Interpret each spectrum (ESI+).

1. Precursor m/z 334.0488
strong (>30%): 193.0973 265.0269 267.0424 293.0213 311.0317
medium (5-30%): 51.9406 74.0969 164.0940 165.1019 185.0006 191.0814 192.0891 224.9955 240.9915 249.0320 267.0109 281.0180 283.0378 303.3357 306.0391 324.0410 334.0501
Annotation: Reads as metal adduct ion. Elutes at 0.7 min.

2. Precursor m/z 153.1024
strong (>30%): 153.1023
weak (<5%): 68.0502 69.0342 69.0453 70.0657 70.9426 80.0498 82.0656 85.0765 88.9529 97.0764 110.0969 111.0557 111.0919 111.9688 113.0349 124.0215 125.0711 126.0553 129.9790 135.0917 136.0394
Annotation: Ion C8H13N2O+, likely [M+H]+ of C8H12N2O; structure open. Elutes at 0.6 min.
Peak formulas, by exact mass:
  m/z 68.0502 C4H6N+ (C4H7NO lost)
  m/z 69.0342 C4H5O+ (C4H8N2 lost)
  m/z 69.0453 C3H5N2+ (C5H8O lost)
  m/z 70.0657 C4H8N+ (C4H5NO lost)
  m/z 80.0498 C5H6N+ (C3H7NO lost)
  m/z 82.0656 C5H8N+ (C3H5NO lost)
  m/z 85.0765 C4H9N2+ (C4H4O lost)
  m/z 97.0764 C5H9N2+ (C3H4O lost)
  m/z 110.0969 C7H12N+ (HNCO lost)
  m/z 111.0557 C5H7N2O+ (C3H6 lost)
  m/z 111.0919 C6H11N2+ (C2H2O lost)
  m/z 125.0711 C6H9N2O+ (C2H4 lost)
  m/z 135.0917 C8H11N2+ (H2O lost)
  m/z 153.1023 C8H13N2O+ precursor

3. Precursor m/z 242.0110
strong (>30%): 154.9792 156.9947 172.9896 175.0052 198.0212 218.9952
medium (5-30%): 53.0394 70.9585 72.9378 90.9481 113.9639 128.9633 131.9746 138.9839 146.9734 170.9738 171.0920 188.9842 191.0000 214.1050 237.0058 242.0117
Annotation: Probably not a sample metabolite as such: iron adduct ion, FeC8H12NO4+. Elutes at 0.9 min.

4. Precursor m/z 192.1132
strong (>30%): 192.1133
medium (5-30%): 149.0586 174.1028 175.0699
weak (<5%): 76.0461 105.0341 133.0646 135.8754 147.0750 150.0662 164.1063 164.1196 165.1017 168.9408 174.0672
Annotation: Composition C10H14N3O+; not identified further. This ion alone may not settle the call. Elutes at 0.7 min.

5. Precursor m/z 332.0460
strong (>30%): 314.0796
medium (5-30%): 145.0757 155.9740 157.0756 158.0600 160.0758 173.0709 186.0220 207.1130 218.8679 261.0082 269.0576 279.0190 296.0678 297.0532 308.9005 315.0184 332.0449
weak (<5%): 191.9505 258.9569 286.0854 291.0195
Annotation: Probably not a sample metabolite as such: iron adduct ion, FeC14H16N2O4+. Elutes at 0.9 min.

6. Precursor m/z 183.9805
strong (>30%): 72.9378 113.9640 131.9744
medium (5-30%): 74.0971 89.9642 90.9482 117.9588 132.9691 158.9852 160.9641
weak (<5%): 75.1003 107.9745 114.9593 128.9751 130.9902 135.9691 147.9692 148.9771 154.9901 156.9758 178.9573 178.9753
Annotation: Reads as inorganic or metal-containing ion. Elutes at 0.8 min.

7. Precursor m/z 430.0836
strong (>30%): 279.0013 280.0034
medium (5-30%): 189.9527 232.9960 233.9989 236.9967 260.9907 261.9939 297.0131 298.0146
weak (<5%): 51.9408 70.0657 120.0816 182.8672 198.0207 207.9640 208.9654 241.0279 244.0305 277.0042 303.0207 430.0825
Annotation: Formula candidates: C16H21N3O7PS+ 0.13. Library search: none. Elutes at 0.5 min.

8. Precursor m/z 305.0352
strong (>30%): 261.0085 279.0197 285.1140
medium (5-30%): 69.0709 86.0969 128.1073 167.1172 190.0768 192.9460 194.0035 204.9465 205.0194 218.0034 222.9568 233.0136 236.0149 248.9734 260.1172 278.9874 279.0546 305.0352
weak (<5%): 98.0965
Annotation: Low-mass fragments fit 86.0969 C5H12N+. Possible markers: 86.0969 (leucine or isoleucine immonium). No confident formula. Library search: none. Elutes at 0.7 min.

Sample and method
Source: Bacillus subtilis
This injection: treatment: untreated control
Data set: ChemProp2-Xenobiotic Metabolism
